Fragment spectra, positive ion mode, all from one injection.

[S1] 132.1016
55.0551=0.062 C4H7+
72.0815=0.373 C4H10N+
86.0605=0.131 C4H8NO+
98.0604=0.693 C5H8NO+
115.0867=0.948
132.1018=1.000 C6H14NO2+ precursor
Annotation: Likely formula C6H13NO2 ([M+H]+, ion C6H14NO2+). Observed at 1.8 min.

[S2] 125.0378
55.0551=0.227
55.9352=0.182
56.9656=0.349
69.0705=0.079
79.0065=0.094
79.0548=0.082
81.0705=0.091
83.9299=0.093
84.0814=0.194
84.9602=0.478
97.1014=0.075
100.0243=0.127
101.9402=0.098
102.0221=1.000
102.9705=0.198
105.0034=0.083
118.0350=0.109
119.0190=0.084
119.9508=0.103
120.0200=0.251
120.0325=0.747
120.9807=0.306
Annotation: Formula: undetermined. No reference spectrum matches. Observed at 1.6 min.

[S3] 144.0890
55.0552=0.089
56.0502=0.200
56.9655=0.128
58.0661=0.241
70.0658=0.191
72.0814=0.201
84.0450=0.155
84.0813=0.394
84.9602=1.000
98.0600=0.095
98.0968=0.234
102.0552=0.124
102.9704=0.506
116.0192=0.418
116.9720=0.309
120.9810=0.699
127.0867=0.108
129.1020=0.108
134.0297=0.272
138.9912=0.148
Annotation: By mass alone: 127.0867 C6H11N2O+, 102.0552 C4H8NO2+, 98.0968 C6H12N+, 98.0600 C5H8NO+, 84.0813 C5H10N+, 84.0450 C4H6NO+, 72.0814 C4H10N+. Formula: undetermined. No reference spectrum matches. Observed at 1.7 min.

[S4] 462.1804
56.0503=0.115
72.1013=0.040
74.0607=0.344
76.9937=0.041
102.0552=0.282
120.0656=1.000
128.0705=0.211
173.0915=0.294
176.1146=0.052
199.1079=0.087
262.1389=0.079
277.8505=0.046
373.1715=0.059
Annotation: By mass alone: 128.0705 C6H10NO2+, 120.0656 C4H10NO3+, 102.0552 C4H8NO2+, 74.0607 C3H8NO+. Formula: undetermined. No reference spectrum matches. Observed at 1.8 min.

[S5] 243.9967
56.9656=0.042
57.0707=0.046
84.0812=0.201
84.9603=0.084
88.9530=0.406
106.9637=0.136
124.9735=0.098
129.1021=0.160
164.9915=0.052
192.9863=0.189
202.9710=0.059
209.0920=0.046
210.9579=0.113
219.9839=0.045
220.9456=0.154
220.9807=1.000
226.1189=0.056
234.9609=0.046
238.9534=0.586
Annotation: Likely inorganic or metal-containing ion. Observed at 1.6 min.

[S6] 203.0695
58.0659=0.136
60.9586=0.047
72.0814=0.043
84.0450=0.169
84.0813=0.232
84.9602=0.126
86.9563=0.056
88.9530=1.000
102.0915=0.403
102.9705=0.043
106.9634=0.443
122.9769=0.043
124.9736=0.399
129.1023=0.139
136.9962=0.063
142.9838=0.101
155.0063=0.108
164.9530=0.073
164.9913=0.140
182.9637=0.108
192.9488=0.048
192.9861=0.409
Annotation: By mass alone: 84.0813 C5H10N+, 84.0450 C4H6NO+. Formula: undetermined. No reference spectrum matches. Observed at 1.6 min.

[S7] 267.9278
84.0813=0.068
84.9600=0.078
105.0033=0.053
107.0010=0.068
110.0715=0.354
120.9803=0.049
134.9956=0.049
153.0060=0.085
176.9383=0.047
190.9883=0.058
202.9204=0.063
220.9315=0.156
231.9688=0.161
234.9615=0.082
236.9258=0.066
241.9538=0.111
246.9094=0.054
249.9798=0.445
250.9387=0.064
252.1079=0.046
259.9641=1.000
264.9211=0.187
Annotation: Likely inorganic or metal-containing ion. Observed at 1.6 min.

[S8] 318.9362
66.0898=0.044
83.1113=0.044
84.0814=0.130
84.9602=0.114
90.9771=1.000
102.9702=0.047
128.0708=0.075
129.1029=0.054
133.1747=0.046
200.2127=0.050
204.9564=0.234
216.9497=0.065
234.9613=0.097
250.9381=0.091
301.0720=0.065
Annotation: Likely inorganic or metal-containing ion. Observed at 1.6 min.

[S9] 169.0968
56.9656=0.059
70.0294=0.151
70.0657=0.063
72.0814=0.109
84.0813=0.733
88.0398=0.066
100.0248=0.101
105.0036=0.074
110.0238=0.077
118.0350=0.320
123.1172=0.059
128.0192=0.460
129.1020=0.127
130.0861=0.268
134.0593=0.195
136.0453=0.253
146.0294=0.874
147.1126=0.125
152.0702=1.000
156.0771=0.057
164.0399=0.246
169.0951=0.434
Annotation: Tentative composition C8H13N2O2+. Observed at 1.6 min.

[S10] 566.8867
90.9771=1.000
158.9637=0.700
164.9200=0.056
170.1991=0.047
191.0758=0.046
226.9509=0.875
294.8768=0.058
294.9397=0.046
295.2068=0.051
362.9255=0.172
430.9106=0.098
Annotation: Likely inorganic or metal-containing ion. Observed at 1.7 min.

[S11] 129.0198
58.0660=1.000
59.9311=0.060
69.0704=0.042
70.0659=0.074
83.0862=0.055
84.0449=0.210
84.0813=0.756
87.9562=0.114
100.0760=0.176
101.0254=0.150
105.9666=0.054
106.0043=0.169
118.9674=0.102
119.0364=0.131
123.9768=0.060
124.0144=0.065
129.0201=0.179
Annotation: Neutral losses: CO to 101.0254. Formula: undetermined. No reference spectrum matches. Observed at 1.6 min.

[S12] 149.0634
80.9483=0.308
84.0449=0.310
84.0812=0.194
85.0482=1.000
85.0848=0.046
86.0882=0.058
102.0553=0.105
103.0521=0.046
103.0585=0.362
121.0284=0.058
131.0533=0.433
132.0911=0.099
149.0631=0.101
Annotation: The ion is C5H10NO4+. What was isolated is the M+1 isotope of that ion. Observed at 1.7 min.

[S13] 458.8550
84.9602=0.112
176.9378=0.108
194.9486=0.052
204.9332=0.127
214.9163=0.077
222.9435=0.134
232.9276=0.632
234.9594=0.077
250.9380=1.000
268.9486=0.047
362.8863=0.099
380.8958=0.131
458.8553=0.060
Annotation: Likely inorganic or metal-containing ion. Observed at 1.6 min.

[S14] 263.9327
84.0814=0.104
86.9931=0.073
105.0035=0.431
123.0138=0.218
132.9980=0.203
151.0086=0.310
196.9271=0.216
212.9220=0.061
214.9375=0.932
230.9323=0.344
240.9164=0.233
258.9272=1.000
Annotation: Likely inorganic or metal-containing ion. Observed at 1.6 min.

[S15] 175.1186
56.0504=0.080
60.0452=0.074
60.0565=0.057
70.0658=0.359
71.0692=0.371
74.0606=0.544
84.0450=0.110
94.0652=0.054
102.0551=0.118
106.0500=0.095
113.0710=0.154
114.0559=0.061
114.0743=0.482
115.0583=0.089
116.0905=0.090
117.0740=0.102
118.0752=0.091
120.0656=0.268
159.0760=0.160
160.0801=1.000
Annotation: Likely formula C6H14N4O2 ([M+H]+, ion C6H15N4O2+). Some main peaks are unassigned, so the spectrum may be mixed. Observed at 1.7 min.

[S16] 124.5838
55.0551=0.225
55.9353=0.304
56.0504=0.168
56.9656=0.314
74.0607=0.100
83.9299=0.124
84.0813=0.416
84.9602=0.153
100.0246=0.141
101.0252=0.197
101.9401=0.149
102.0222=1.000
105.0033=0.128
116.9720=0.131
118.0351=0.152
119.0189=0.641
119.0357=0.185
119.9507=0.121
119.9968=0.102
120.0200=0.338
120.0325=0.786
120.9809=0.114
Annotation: Formula: undetermined. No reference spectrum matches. Observed at 1.6 min.

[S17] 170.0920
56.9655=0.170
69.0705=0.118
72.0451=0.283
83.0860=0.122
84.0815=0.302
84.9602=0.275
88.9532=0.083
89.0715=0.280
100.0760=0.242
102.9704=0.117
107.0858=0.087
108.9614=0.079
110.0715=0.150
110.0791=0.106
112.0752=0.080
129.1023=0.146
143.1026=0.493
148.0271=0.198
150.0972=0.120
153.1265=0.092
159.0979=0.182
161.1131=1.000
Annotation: The ion is C7H12N3O2+. A better scan would help confirm this. Some main peaks are unassigned, so the spectrum may be mixed. Observed at 1.6 min.

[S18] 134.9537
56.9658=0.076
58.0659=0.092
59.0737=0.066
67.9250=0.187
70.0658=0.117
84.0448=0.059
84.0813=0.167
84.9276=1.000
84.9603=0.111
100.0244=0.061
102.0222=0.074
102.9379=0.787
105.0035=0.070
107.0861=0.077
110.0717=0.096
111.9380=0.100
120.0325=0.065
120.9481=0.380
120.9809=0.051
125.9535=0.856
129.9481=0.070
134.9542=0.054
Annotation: Formula: undetermined. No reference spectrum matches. Observed at 1.6 min.

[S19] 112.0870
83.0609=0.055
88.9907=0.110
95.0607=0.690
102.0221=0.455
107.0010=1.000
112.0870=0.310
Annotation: The ion is C5H10N3+. Some main peaks are unassigned, so the spectrum may be mixed. Observed at 1.6 min.

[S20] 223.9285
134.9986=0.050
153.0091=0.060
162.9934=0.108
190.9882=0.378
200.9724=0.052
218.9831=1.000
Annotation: Likely inorganic or metal-containing ion. Observed at 1.7 min.

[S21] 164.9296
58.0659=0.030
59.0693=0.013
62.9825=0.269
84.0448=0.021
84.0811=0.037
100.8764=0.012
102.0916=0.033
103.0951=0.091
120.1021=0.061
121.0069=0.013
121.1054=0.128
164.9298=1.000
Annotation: Formula: undetermined. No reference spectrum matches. Observed at 1.8 min.

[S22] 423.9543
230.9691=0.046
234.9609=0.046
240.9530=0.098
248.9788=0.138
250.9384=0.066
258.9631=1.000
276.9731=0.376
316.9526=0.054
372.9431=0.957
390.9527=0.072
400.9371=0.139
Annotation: Likely inorganic or metal-containing ion. Observed at 1.6 min.

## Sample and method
Mass spectrometer: Q Exactive
Method: iterative inclusion list acquisition
Material: sewage sludge
Data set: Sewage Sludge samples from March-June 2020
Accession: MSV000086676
